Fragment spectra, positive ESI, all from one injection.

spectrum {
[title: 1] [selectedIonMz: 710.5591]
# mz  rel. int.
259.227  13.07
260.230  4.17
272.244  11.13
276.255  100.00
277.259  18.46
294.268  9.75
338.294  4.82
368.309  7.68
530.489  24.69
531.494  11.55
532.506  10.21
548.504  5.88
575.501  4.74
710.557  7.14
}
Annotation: Ion formula probably C41H76NO8+. This scan alone may not settle the call. tR 427 s.

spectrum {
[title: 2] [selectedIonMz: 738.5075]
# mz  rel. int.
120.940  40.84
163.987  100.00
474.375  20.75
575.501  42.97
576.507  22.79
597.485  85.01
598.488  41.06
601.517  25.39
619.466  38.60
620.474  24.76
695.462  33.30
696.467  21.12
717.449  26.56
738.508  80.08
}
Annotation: Ion formula probably C41H73NO8P+. This scan alone may not settle the call. tR 418 s.

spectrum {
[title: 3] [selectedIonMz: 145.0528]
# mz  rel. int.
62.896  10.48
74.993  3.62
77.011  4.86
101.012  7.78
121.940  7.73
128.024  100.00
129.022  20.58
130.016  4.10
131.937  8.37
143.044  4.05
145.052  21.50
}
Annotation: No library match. Ranked ion formulas (unconfirmed): C4H6FN4O+ (0% of fragment height). tR 446 s.

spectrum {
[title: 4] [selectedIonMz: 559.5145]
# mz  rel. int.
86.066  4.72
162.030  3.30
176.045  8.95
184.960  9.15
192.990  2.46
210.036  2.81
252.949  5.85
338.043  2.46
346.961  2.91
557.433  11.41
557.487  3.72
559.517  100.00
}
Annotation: Likely inorganic or metal-containing ion. This scan alone may not settle the call. tR 515 s.

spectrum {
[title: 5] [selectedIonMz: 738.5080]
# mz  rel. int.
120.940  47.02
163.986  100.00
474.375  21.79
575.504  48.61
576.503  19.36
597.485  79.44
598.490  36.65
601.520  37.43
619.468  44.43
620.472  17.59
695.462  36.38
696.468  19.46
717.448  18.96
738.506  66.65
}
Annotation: Ion formula probably C41H73NO8P+. This scan alone may not settle the call. tR 421 s.
Fragment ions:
575.504 C37H67O4+
601.520 C39H69O4+
619.468 C34H68O7P+
695.462 C39H68O8P+
738.506 precursor

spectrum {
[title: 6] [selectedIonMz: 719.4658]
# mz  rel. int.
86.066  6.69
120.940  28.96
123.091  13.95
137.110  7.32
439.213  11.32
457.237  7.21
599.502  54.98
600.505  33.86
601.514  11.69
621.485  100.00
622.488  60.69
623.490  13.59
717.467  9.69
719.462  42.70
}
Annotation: Ion formula probably C39H69NaO8P+. tR 400 s.

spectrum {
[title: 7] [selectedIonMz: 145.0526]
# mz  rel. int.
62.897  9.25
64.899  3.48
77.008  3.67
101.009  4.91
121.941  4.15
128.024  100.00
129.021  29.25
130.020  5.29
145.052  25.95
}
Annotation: Ion formula probably C6H10ClN2+. This scan alone may not settle the call. tR 432 s.

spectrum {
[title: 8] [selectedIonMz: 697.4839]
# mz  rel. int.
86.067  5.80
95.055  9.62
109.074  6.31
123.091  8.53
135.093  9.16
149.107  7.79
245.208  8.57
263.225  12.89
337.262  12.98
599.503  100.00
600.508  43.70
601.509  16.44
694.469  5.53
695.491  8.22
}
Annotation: Likely the lipid PA 36:4 (C39H69O8P, [M+H]+). tR 397 s.
Fragment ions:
599.503 C39H67O4+

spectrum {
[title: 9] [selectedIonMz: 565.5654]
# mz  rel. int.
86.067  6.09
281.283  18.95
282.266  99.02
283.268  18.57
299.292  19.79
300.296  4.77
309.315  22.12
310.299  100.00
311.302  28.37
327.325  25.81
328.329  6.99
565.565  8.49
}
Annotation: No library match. Ranked ion formulas (unconfirmed): C36H73N2O2+ (54% of fragment height). tR 441 s.

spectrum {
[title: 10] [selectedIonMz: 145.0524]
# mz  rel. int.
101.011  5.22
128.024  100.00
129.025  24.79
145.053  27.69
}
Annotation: Ion formula probably C6H10ClN2+. This scan alone may not settle the call. tR 415 s.

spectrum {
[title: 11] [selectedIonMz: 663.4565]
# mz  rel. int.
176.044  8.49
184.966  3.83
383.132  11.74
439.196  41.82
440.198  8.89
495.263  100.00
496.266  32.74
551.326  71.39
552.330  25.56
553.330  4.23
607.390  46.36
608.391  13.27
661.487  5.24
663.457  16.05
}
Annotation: [M+H]+ of C42H63O4P, probably Tris(2,4-di-tert-butylphenyl)phosphate, CC(C)(C)c1ccc(OP(=O)(Oc2ccc(C(C)(C)C)cc2C(C)(C)C)Oc2ccc(C(C)(C)C)cc2C(C)(C)C)c(C(C)(C)C)c1. tR 510 s.
Possible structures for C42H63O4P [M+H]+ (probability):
Tris(2,4-di-tert-butylphenyl)phosphate, CC(C)(C)c1ccc(OP(=O)(Oc2ccc(C(C)(C)C)cc2C(C)(C)C)Oc2ccc(C(C)(C)C)cc2C(C)(C)C)c(C(C)(C)C)c1 (83%)
none of these (17%)
Fragment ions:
495.263 C30H40O4P+
551.326 C34H48O4P+
607.390 C38H56O4P+
663.457 precursor

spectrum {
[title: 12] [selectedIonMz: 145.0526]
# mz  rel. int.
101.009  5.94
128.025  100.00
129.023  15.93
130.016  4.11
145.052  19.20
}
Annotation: Ion formula probably C6H10ClN2+. This scan alone may not settle the call. tR 414 s.

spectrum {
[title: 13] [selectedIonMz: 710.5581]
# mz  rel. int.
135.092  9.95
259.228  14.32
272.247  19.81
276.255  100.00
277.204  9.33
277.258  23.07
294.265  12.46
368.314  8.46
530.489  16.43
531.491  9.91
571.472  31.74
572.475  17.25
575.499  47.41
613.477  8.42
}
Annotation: Ion formula probably C41H76NO8+. This scan alone may not settle the call. tR 428 s.

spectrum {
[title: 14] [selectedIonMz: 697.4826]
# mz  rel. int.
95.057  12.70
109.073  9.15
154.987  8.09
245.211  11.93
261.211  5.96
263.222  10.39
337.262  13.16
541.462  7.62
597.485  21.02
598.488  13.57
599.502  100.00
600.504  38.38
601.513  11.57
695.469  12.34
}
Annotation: Likely formula C39H69O8P ([M+H]+, ion C39H70O8P+). Class: Glycerophospholipids. tR 414 s.
Fragment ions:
245.211 C14H29O3+
263.222 C14H31O4+
541.462 C36H61O3+
597.485 C39H65O4+
599.502 C39H67O4+

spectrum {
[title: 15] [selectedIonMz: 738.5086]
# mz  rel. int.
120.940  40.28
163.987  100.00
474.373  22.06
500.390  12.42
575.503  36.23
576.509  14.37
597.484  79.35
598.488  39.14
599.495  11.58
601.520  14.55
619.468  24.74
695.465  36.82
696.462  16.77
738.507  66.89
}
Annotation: Likely the lipid PE 36:5 (C41H72NO8P, [M+H]+). This scan alone may not settle the call. tR 417 s.
Fragment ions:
474.373 C26H53NO4P+
575.503 C37H67O4+
601.520 C39H69O4+
619.468 C34H68O7P+
695.465 C39H68O8P+
696.462 C38H67NO8P+
738.507 precursor

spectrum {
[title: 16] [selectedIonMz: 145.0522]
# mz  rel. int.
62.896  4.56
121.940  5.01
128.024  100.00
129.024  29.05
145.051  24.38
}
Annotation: Ion formula probably C6H10ClN2+. This scan alone may not settle the call. tR 411 s.

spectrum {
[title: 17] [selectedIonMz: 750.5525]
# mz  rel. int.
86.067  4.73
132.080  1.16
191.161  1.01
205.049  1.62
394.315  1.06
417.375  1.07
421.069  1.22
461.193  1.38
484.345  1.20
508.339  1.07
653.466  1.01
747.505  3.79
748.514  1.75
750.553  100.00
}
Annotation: Ion formula probably C41H77NNaO9+. This scan alone may not settle the call. tR 430 s.

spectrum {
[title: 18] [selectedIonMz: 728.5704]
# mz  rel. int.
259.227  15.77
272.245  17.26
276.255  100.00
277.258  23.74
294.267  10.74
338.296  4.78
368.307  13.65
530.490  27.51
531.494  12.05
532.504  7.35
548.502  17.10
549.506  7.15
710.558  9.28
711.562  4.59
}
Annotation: Ion formula probably C41H78NO9+. This scan alone may not settle the call. tR 426 s.

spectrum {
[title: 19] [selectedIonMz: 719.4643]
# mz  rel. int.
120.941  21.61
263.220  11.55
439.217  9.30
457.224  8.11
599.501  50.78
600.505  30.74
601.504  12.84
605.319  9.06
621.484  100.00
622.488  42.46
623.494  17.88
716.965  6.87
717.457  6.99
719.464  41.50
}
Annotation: Ion formula probably C39H69NaO8P+. tR 397 s.
Fragment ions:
599.501 C37H68NaO4+
605.319 C31H51NaO8P+
621.484 C39H66NaO4+
719.464 precursor

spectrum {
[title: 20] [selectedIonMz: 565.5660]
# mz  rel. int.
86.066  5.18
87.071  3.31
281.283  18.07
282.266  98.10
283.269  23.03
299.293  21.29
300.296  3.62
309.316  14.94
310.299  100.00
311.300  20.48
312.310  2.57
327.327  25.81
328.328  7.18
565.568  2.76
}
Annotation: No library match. Ranked ion formulas (unconfirmed): C36H73N2O2+ (59% of fragment height). tR 446 s.

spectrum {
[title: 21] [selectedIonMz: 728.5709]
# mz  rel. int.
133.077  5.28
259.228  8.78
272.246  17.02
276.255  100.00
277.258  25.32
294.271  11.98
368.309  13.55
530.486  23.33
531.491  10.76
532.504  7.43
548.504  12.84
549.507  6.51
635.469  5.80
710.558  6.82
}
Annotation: Ion formula probably C41H78NO9+. This scan alone may not settle the call. tR 430 s.

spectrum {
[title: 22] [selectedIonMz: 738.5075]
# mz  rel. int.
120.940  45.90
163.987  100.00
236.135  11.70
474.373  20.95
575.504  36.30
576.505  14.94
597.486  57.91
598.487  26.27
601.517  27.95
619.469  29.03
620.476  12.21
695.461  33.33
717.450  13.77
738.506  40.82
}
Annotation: A weak lead: PE 36:5, C41H72NO8P, [M+H]+. This scan alone may not settle the call. tR 423 s.
Fragment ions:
474.373 C26H53NO4P+
575.504 C37H67O4+
601.517 C39H69O4+
619.469 C34H68O7P+
695.461 C39H68O8P+
738.506 precursor

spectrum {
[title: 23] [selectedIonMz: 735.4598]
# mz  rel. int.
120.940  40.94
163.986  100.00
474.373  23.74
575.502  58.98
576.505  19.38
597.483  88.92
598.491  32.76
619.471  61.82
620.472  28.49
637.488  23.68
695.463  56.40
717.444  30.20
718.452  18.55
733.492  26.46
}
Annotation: Ion formula probably C39H69NaO9P+. This scan alone may not settle the call. tR 421 s.
Fragment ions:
474.373 C30H50O4+•
597.483 C37H66NaO4+
598.491 C37H67NaO4+•
717.444 C39H67NaO8P+
718.452 C39H68NaO8P+•

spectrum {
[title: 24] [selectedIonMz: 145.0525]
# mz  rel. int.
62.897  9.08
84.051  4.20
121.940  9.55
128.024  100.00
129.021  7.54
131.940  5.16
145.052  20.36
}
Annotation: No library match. Ranked ion formulas (unconfirmed): C4H6FN4O+ (12% of fragment height). Neutral losses: NH3 to 128.024. tR 482 s.

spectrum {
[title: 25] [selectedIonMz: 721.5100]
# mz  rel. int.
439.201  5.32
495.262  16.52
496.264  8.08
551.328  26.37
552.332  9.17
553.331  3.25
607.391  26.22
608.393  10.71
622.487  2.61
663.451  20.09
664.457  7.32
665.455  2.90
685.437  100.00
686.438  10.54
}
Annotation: Ion formula probably C44H70N2O4P+. Another ion of the same compound would help confirm this. Much of the strong signal is not assigned to this ion. tR 508 s.

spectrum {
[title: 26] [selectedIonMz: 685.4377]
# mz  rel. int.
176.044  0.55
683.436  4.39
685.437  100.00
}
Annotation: Ion formula C42H63NaO4P+; adduct and structure open. Another ion of the same compound would help confirm this. tR 508 s.

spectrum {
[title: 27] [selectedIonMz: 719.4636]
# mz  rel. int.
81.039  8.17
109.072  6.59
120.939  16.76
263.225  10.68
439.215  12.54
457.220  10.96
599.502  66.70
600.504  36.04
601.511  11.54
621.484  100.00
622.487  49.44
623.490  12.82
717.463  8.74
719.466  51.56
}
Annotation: Ion formula probably C39H69NaO8P+. tR 394 s.
Fragment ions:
599.502 C37H68NaO4+
621.484 C39H66NaO4+

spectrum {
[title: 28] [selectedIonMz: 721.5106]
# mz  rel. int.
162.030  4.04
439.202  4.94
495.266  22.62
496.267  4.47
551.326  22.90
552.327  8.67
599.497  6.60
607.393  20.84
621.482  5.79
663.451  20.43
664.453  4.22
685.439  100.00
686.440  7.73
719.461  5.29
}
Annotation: Ion formula probably C44H70N2O4P+. Another ion of the same compound would help confirm this. Much of the strong signal is not assigned to this ion. tR 513 s.

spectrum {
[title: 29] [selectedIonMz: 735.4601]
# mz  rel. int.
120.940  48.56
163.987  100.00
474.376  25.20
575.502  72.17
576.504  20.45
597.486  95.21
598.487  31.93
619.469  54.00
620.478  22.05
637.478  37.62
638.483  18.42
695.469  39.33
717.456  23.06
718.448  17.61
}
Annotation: Ion formula probably C39H69NaO9P+. This scan alone may not settle the call. tR 422 s.
Fragment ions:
597.486 C37H66NaO4+
637.478 C39H66NaO5+

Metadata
Source given for the study: Several mushrooms species
Acquired on: impact HD
Extract: methanol
Setting: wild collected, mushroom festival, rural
Material: mushroom fruiting body tissue
Data set: Mount Pisgah Mushrooms 2019 Samples
Tags: Mushrooms, Mount Pisgah
Repository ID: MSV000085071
